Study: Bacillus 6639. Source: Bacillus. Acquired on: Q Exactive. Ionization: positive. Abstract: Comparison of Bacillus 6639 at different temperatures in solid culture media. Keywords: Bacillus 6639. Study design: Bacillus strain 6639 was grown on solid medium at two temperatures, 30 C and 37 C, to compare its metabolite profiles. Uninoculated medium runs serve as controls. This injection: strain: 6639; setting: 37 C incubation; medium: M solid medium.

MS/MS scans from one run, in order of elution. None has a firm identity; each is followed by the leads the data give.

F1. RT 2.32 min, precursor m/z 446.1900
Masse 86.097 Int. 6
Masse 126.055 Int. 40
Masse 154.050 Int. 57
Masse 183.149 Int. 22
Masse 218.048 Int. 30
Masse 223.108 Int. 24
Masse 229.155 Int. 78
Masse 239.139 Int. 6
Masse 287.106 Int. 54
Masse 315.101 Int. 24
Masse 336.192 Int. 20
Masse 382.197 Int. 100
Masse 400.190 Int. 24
Small ions: 154.050 C7H8NO3+, 126.055 C6H8NO2+, 86.097 C5H12N+.

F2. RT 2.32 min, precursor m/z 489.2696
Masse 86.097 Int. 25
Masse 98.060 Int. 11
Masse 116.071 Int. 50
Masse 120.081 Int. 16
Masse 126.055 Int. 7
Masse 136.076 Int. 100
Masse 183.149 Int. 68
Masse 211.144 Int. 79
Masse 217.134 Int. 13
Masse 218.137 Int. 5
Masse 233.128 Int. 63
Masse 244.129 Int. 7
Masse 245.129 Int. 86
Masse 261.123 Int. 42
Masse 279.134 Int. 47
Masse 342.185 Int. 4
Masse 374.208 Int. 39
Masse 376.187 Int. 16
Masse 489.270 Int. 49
Tentatively CC(C)CC(N)C(=O)N1CCCC1C(=O)NC(Cc1ccc(O)cc1)C(=O)N1CCCC1C(=O)O or a related isomer (C25H36N4O6, [M+H]+). Likely class: Polypeptides.
Structure candidates for C25H36N4O6 [M+H]+, most likely first: 0.11 CC(C)CC(N)C(=O)N1CCCC1C(=O)NC(Cc1ccc(O)cc1)C(=O)N1CCCC1C(=O)O; 0.89 none of these

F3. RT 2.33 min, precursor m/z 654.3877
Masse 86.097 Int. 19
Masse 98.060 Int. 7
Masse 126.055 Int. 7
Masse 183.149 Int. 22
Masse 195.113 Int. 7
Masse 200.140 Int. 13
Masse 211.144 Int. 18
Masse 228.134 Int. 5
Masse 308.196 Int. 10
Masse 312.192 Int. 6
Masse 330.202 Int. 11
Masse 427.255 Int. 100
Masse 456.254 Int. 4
Small ions: 126.055 C6H8NO2+, 98.060 C5H8NO+, 86.097 C5H12N+.

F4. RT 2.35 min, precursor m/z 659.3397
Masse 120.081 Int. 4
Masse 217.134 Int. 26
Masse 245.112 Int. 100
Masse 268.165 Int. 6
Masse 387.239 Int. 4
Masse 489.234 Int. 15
[M+H]+ of C32H46N6O9; probably CC(NC(=O)C(N)C(C)C)C(=O)N1CCCC1C(=O)NC(Cc1ccccc1)C(=O)N1CCCC1C(=O)NC(CCC(=O)O)C(=O)O or a near isomer. Likely class: Carboxylic acids and derivatives.
Structure candidates for C32H46N6O9 [M+H]+, most likely first: 0.79 CC(NC(=O)C(N)C(C)C)C(=O)N1CCCC1C(=O)NC(Cc1ccccc1)C(=O)N1CCCC1C(=O)NC(CCC(=O)O)C(=O)O; 0.21 none of these

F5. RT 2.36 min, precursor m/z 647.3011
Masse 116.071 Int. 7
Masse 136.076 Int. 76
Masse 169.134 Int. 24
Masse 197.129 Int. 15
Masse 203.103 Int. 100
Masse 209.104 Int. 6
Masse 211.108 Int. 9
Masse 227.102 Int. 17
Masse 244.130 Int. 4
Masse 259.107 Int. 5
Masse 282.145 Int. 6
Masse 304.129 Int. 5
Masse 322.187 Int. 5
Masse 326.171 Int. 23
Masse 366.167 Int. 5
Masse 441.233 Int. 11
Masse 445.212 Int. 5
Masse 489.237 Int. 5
Ion formula probably C30H43N6O10+.

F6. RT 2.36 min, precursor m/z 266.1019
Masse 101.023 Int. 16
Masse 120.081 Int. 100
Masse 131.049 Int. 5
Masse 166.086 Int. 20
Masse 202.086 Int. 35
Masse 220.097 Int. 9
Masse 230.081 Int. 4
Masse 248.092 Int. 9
[M+H]+ of C13H15NO5, probably N-succinyl-phenylalanine, O=C(O)CCC(=O)NC(Cc1ccccc1)C(=O)O. Likely class: Carboxylic acids and derivatives.
Structure candidates for C13H15NO5 [M+H]+, most likely first: 0.74 N-succinyl-phenylalanine, O=C(O)CCC(=O)NC(Cc1ccccc1)C(=O)O; 0.26 none of these

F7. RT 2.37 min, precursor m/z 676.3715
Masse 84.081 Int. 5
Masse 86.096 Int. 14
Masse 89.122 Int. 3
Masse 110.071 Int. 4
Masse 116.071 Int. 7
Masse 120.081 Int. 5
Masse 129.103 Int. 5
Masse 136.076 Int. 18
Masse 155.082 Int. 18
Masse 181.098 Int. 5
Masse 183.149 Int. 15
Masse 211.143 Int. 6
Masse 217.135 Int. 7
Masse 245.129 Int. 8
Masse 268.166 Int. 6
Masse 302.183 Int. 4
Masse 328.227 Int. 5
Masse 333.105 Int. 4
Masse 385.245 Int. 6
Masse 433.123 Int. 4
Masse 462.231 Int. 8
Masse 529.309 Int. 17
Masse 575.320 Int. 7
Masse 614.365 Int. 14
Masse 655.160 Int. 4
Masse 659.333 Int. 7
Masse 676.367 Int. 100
Small ions: 155.082 C7H11N2O2+, 136.076 C8H10NO+, 129.103 C6H13N2O+, 120.081 C8H10N+, 116.071 C5H10NO2+, 110.071 C5H8N3+, 86.096 C5H12N+, 84.081 C5H10N+.

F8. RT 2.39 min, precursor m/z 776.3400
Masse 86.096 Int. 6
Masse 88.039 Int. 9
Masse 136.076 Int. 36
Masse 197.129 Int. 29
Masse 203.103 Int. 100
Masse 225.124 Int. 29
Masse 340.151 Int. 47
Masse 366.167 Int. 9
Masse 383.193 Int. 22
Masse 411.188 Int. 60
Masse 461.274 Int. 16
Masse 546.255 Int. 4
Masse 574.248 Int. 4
Small ions: 136.076 C8H10NO+, 88.039 C3H6NO2+, 86.096 C5H12N+.

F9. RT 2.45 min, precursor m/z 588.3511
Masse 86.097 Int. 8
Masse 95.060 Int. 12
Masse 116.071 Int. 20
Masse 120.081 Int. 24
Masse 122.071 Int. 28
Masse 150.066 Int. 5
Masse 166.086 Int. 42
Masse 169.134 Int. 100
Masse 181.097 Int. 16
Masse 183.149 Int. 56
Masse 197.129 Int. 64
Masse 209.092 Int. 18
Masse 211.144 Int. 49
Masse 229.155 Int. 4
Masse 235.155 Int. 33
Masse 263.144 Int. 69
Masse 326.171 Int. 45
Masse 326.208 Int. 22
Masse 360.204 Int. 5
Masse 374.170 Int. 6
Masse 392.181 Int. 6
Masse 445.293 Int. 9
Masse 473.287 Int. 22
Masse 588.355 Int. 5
Ion formula probably C29H46N7O6+.

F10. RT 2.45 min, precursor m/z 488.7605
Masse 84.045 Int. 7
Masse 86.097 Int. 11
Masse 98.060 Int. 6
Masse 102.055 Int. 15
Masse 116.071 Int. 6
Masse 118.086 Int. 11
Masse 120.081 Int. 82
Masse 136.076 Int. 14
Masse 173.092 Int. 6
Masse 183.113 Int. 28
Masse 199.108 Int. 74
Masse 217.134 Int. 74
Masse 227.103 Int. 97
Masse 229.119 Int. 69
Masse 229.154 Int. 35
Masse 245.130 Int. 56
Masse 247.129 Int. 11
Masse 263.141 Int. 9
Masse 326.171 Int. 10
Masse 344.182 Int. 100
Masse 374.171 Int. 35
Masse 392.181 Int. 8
Small ions: 136.076 C8H10NO+, 120.081 C8H10N+, 118.086 C5H12NO2+, 116.071 C5H10NO2+, 102.055 C4H8NO2+, 98.060 C5H8NO+, 86.097 C5H12N+, 84.045 C4H6NO+.

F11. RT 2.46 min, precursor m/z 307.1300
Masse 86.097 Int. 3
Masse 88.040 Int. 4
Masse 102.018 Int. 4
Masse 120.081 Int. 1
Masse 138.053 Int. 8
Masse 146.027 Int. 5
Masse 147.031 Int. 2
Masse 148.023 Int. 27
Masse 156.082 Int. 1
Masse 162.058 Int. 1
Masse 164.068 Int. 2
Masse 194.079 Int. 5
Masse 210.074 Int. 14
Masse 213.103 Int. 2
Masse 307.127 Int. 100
Small ions: 88.040 C3H6NO2+, 86.097 C5H12N+.

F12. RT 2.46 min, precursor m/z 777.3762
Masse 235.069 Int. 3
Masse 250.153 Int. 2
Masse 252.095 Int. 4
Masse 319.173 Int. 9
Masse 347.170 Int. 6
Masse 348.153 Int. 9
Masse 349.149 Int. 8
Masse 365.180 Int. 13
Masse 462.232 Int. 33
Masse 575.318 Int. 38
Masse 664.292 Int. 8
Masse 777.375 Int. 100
Ion C33H54N8NaO12+, likely [M+Na]+ of C33H54N8O12; structure open.

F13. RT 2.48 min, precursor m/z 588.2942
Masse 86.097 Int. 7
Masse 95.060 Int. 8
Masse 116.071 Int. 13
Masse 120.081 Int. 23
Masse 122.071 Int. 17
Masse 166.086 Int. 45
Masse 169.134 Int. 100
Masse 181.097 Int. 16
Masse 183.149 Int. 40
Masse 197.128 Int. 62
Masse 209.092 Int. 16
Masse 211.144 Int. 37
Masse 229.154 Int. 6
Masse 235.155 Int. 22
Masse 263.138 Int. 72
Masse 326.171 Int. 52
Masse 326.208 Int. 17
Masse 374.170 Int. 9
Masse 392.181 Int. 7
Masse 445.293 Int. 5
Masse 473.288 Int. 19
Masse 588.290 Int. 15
Small ions: 169.134 C9H17N2O+, 166.086 C9H12NO2+, 122.071 C6H8N3+, 120.081 C8H10N+, 116.071 C5H10NO2+, 95.060 C5H7N2+, 86.097 C5H12N+.

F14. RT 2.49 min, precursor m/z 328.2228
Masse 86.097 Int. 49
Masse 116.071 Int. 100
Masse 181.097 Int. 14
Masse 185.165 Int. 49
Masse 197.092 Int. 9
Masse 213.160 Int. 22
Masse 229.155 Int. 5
Tentatively Leu-Val-Pro, CC(C)CC(N)C(=O)NC(C(=O)N1CCCC1C(=O)O)C(C)C or a related isomer (C16H29N3O4, [M+H]+). Likely class: Carboxylic acids and derivatives.
Structure candidates for C16H29N3O4 [M+H]+, most likely first: 0.10 Ile-Val-Pro, CCC(C)C(N)C(=O)NC(C(=O)N1CCCC1C(=O)O)C(C)C; 0.08 Val-Ile-Pro, CCC(C)C(NC(=O)C(N)C(C)C)C(=O)N1CCCC1C(=O)O; 0.06 Leu-Val-Pro, CC(C)CC(N)C(=O)NC(C(=O)N1CCCC1C(=O)O)C(C)C; 0.04 Val-Leu-Pro, CC(C)CC(NC(=O)C(N)C(C)C)C(=O)N1CCCC1C(=O)O; 0.72 none of these

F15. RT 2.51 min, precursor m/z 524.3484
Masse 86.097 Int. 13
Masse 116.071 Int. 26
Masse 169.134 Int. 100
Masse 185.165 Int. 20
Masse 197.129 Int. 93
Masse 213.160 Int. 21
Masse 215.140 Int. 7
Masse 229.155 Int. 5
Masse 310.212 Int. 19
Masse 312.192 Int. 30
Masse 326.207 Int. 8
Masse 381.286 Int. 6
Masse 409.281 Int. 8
Small ions: 169.134 C9H17N2O+, 116.071 C5H10NO2+, 86.097 C5H12N+.

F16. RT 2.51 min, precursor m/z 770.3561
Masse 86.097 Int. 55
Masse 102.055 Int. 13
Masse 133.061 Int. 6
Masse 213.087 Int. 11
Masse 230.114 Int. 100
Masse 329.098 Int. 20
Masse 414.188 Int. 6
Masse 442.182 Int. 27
Ion C33H52N7O14+, likely [M+H]+ of C33H51N7O14; structure open. Likely class: Carboxylic acids and derivatives.
